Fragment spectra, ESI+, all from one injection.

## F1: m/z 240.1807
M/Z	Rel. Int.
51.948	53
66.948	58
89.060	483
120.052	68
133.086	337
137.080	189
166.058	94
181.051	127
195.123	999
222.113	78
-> [M+NH4]+ of C10H22O5; best candidate, uncertain: 3,6,9,12-Tetraoxatetradecan-1-ol, CCOCCOCCOCCOCCO. Class: Organooxygen compounds. A better scan would help confirm this. Confidence 0.58. It comes off at 0.4 min.
Annotated peaks: m/z 195.123 C8H19O5+; m/z 89.060 C4H9O2+
Candidates for C10H22O5 [M+NH4]+, with the chance of each: 58% 3,6,9,12-Tetraoxatetradecan-1-ol, CCOCCOCCOCCOCCO; 42% none of these

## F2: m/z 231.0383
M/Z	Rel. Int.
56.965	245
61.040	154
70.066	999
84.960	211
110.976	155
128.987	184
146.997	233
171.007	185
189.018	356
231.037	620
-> Formula: undetermined. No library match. It comes off at 0.3 min.

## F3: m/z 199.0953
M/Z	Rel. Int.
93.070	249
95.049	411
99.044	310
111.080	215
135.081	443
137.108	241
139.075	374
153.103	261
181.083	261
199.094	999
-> Losses from the precursor: C2H4O2 to 139.075. Low-mass fragments fit 153.103 C8H13N2O+, 135.081 C9H11O+, 111.080 C7H11O+, 99.044 C5H7O2+, 95.049 C6H7O+, 93.070 C7H9+. Formula: undetermined. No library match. It comes off at 0.4 min.

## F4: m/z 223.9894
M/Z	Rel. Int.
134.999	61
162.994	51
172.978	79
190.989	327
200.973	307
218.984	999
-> Reads as metal adduct ion. Confidence 0.58. It comes off at 0.2 min.

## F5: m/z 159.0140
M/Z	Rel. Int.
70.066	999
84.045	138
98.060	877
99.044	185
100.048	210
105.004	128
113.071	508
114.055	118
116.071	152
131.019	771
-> Losses from the precursor: CO to 131.019. Formula: undetermined. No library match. It comes off at 0.3 min.

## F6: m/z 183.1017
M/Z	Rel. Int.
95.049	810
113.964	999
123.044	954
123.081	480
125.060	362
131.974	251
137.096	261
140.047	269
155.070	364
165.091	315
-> Likely formula C10H14O3 ([M+H]+, ion C10H15O3+). Confidence 0.81. It comes off at 0.0 min.
Annotated peaks: m/z 165.091 C10H13O2+; m/z 155.070 C8H11O3+; m/z 140.047 C7H8O3+•; m/z 137.096 C9H13O+; m/z 125.060 C7H9O2+; m/z 123.081 C8H11O+; m/z 123.044 C7H7O2+; m/z 95.049 C6H7O+

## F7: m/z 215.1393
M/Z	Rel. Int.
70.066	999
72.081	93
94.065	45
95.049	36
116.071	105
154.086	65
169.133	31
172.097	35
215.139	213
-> Likely formula C10H18N2O3 ([M+H]+, ion C10H19N2O3+). Class: Carboxylic acids and derivatives. Confidence 0.97. It comes off at 0.4 min.
Annotated peaks: m/z 215.139 C10H19N2O3+ precursor; m/z 154.086 C8H12NO2+; m/z 116.071 C5H10NO2+; m/z 94.065 C6H8N+; m/z 72.081 C4H10N+; m/z 70.066 C4H8N+
Candidates for C10H18N2O3 [M+H]+, with the chance of each: 11% H-Pro-Val-OH, CC(C)C(NC(=O)C1CCCN1)C(=O)O; 89% none of these

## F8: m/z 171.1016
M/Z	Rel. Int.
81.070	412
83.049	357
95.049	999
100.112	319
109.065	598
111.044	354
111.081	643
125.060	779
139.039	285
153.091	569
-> Losses from the precursor: H2O to 153.091, C2H6O to 125.060, C2H4O2 to 111.081. Low-mass fragments fit 153.091 C9H13O2+, 125.060 C7H9O2+, 111.081 C7H11O+, 111.044 C6H7O2+, 109.065 C7H9O+, 95.049 C6H7O+, 83.049 C5H7O+, 81.070 C6H9+. Formula: undetermined. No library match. It comes off at 0.4 min.

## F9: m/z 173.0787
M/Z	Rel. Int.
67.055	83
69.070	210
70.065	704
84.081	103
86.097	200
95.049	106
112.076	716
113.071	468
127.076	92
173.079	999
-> Low-mass fragments fit 113.071 C5H9N2O+, 70.065 C4H8N+. Formula: undetermined. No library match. It comes off at 0.4 min.

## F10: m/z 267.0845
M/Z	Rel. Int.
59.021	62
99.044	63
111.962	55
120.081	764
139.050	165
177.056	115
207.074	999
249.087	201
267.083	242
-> Low-mass fragments fit 139.050 C6H7N2O2+, 120.081 C8H10N+, 99.044 C5H7O2+. Formula: undetermined. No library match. It comes off at 0.4 min.

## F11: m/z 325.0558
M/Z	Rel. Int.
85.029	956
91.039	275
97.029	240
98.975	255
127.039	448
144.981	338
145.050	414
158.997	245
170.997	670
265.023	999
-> Low-mass fragments fit 145.050 C6H9O4+, 127.039 C6H7O3+, 97.029 C5H5O2+, 91.039 C3H7O3+, 85.029 C4H5O2+. Formula: undetermined. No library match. It comes off at 0.3 min.

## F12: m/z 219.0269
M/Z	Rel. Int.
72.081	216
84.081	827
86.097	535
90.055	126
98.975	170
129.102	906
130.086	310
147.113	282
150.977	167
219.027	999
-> Low-mass fragments fit 90.055 C3H8NO2+. Formula: undetermined. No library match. It comes off at 0.2 min.

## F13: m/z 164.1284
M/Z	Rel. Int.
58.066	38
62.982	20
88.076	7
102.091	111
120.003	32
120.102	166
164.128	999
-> [M]+ of C7H18NO3, probably tris(2-hydroxyethyl)-methylazanium, C[N+](CCO)(CCO)CCO. Class: Organonitrogen compounds. Confidence 0.73. It comes off at 0.3 min.
Annotated peaks: m/z 164.128 C7H18NO3+ precursor; m/z 120.102 C5H14NO2+; m/z 102.091 C5H12NO+; m/z 58.066 C3H8N+
Candidates for C7H18NO3 [M]+, with the chance of each: 73% tris(2-hydroxyethyl)-methylazanium, C[N+](CCO)(CCO)CCO; 27% none of these

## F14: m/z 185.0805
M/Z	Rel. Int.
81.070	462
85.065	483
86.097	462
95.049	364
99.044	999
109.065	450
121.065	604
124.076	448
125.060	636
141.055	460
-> Losses from the precursor: C2H4O2 to 125.060, CH2O2 + H2O to 121.065. Low-mass fragments fit 141.055 C7H9O3+, 125.060 C7H9O2+, 124.076 C7H10NO+, 121.065 C8H9O+, 109.065 C7H9O+, 99.044 C5H7O2+, 95.049 C6H7O+, 85.065 C5H9O+, 81.070 C6H9+. Formula: undetermined. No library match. It comes off at 0.4 min.

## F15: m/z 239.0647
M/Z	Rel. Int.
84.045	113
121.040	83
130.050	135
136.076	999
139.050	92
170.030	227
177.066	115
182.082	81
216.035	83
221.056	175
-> Ion formula probably C8H12N2NaO5+. Another ion of the same compound would help confirm this. Some main peaks are unassigned, so the spectrum may be mixed. It comes off at 0.4 min.

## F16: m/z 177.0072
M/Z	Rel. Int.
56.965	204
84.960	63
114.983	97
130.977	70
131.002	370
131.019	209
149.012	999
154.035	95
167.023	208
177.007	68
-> Probably not a sample metabolite as such: calcium adduct ion, CaC4H9O5+. A better scan would help confirm this. Confidence 0.95. It comes off at 0.2 min.

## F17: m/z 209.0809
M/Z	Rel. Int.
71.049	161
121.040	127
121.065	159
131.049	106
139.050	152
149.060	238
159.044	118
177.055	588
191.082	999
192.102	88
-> Ion formula C11H13O4+; adduct and structure open. Confidence 1.00. It comes off at 0.5 min.
Annotated peaks: m/z 177.055 C10H9O3+; m/z 159.044 C10H7O2+; m/z 149.060 C9H9O2+; m/z 131.049 C9H7O+; m/z 121.065 C8H9O+; m/z 71.049 C4H7O+

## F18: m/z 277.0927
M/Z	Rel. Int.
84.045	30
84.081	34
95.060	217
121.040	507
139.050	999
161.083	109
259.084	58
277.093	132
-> Ion formula probably C12H13N4O4+. Confidence 0.55. It comes off at 0.3 min.
Annotated peaks: m/z 277.093 C12H13N4O4+ precursor; m/z 259.084 C12H11N4O3+; m/z 161.083 C8H9N4+; m/z 139.050 C6H7N2O2+; m/z 121.040 C6H5N2O+; m/z 95.060 C5H7N2+

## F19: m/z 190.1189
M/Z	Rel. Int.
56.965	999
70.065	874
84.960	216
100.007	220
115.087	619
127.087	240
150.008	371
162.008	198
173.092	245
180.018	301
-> Likely formula C7H15N3O3 ([M+H]+, ion C7H16N3O3+). Some main peaks are unassigned, so the spectrum may be mixed. It comes off at 0.2 min.

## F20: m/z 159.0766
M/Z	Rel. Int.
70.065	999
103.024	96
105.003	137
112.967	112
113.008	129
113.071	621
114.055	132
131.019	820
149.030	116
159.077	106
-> Likely formula C6H10N2O3 ([M+H]+, ion C6H11N2O3+). Confidence 0.75. It comes off at 0.3 min.
Annotated peaks: m/z 159.077 C6H11N2O3+ precursor; m/z 114.055 C5H8NO2+; m/z 113.071 C5H9N2O+; m/z 70.065 C4H8N+

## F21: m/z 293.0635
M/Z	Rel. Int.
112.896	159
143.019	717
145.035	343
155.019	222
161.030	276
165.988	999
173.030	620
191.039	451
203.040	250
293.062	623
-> Formula: undetermined. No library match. It comes off at 0.3 min.

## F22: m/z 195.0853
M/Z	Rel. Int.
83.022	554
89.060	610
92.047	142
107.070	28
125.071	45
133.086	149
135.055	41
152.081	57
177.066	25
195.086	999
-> Likely formula C6H12N4O2 ([M+Na]+, ion C6H12N4NaO2+). Confidence 0.73. It comes off at 0.4 min.
Annotated peaks: m/z 195.086 C6H12N4NaO2+ precursor; m/z 125.071 C6H9N2O+; m/z 92.047 C4H7NNa+; m/z 89.060 C4H9O2+
Candidates for C6H12N4O2 [M+Na]+, with the chance of each: 16% NC(=O)NC1CCCN1C(N)=O (in silico); 10% Crotonylidene diurea, CC1CC(NC(N)=O)NC(=O)N1; 74% none of these

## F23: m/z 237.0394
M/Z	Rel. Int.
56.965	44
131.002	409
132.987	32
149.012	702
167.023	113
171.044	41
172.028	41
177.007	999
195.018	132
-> Reads as metal adduct ion. Confidence 0.74. It comes off at 0.3 min.

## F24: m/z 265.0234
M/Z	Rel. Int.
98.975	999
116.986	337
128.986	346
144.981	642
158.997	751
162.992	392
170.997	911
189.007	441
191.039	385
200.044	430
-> Probably not a sample metabolite as such: calcium adduct ion, CaC7H13O8+. Confidence 0.97. It comes off at 0.3 min.

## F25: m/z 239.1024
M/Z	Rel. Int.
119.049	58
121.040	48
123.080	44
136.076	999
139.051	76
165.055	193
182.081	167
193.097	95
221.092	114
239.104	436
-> [M+H]+ of C11H14N2O4; probably Gly-Tyr, NCC(=O)NC(Cc1ccc(O)cc1)C(=O)O or a near isomer. Class: Carboxylic acids and derivatives. Confidence 0.79. It comes off at 0.4 min.
Annotated peaks: m/z 239.104 C11H15N2O4+ precursor; m/z 221.092 C11H13N2O3+; m/z 193.097 C10H13N2O2+; m/z 182.081 C9H12NO3+; m/z 165.055 C9H9O3+; m/z 139.051 C6H7N2O2+; m/z 136.076 C8H10NO+; m/z 123.080 C8H11O+; m/z 121.040 C6H5N2O+; m/z 119.049 C8H7O+
Candidates for C11H14N2O4 [M+H]+, with the chance of each: 79% Gly-Tyr, NCC(=O)NC(Cc1ccc(O)cc1)C(=O)O; 21% none of these

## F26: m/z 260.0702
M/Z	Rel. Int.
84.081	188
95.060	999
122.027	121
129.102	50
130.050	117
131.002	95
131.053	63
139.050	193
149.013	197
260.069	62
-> Ion formula probably C9H14N3O4S+. Confidence 0.61. It comes off at 0.3 min.
Annotated peaks: m/z 260.069 C9H14N3O4S+ precursor; m/z 139.050 C6H7N2O2+; m/z 131.053 C6H11OS+; m/z 130.050 C5H8NO3+; m/z 129.102 C6H13N2O+; m/z 122.027 C3H8NO2S+; m/z 95.060 C5H7N2+; m/z 84.081 C5H10N+
Candidates for C9H13N3O4S [M+H]+, with the chance of each: 49% NC(CSC(CC(=O)O)c1c[nH]cn1)C(=O)O; 51% none of these

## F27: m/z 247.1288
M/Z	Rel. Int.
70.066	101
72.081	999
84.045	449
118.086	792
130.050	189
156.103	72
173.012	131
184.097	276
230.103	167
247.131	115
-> [M+H]+ of C10H18N2O5; best candidate, uncertain: gamma-glutamylvaline, CC(C)C(NC(=O)CCC(N)C(=O)O)C(=O)O. Class: Carboxylic acids and derivatives. Confidence 0.70. It comes off at 0.4 min.
Annotated peaks: m/z 247.131 C10H19N2O5+ precursor; m/z 230.103 C10H16NO5+; m/z 184.097 C9H14NO3+; m/z 156.103 C8H14NO2+; m/z 130.050 C5H8NO3+; m/z 118.086 C5H12NO2+; m/z 84.045 C4H6NO+; m/z 72.081 C4H10N+; m/z 70.066 C4H8N+
Candidates for C10H18N2O5 [M+H]+, with the chance of each: 70% gamma-glutamylvaline, CC(C)C(NC(=O)CCC(N)C(=O)O)C(=O)O; 4% 2-amino-5-[[(1S)-1-carboxybutyl]amino]-5-oxopentanoic acid, CCCC(NC(=O)CCC(N)C(=O)O)C(=O)O; 26% none of these

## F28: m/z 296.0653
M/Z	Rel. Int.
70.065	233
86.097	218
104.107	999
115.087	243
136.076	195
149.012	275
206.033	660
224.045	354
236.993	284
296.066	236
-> [M+K]+ of C8H20NO6P, probably Glycero-3-phosphocholine, C[N+](C)(C)CCOP(=O)([O-])OCC(O)CO. Class: Glycerophospholipids. A better scan would help confirm this. Confidence 0.82. It comes off at 0.3 min.
Annotated peaks: m/z 296.066 C8H20KNO6P+ precursor; m/z 236.993 C5H11KO6P+; m/z 224.045 C5H16KNO4P+; m/z 136.076 C8H10NO+; m/z 104.107 C5H14NO+ choline; m/z 86.097 C5H12N+; m/z 70.065 C4H8N+
Candidates for C8H20NO6P [M+K]+, with the chance of each: 82% Glycero-3-phosphocholine, C[N+](C)(C)CCOP(=O)([O-])OCC(O)CO; 18% none of these

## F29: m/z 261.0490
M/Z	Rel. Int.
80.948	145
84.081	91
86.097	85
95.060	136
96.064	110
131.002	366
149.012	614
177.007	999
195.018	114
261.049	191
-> Low-mass fragments fit 95.060 C5H7N2+. Formula: undetermined. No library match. It comes off at 0.3 min.

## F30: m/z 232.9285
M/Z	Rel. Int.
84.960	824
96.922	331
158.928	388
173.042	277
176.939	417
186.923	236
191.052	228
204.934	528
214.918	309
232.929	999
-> Reads as inorganic or metal-containing ion. Confidence 0.80. It comes off at 0.2 min.

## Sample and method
Sample origin: Homo sapiens
Mass spectrometer: Q Exactive
Study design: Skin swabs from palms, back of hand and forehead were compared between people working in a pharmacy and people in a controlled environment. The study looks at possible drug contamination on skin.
Material: skin swab
Project: Pharm vs Control Skin study
